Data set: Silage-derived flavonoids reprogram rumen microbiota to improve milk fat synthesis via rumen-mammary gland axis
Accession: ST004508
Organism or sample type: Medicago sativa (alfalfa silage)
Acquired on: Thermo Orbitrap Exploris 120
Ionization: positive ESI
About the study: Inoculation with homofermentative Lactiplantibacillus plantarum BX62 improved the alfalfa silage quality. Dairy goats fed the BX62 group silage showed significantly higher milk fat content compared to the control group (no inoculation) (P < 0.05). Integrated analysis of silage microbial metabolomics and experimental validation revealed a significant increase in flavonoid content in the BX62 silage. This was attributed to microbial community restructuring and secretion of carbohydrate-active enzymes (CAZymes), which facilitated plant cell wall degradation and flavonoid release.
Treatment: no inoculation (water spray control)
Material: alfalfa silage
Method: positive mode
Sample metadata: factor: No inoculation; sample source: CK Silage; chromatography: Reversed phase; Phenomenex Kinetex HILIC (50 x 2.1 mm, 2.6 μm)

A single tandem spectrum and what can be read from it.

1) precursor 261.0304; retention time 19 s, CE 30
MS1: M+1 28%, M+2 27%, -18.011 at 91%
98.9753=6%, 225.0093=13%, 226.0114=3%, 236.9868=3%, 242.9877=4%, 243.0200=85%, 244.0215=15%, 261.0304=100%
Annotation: Losses from the precursor: H2O to 243.0200, 2 H2O to 225.0093. Tentative formulas, best first: C10H10N2NaO3S+ (score 0.18, explains 56%).
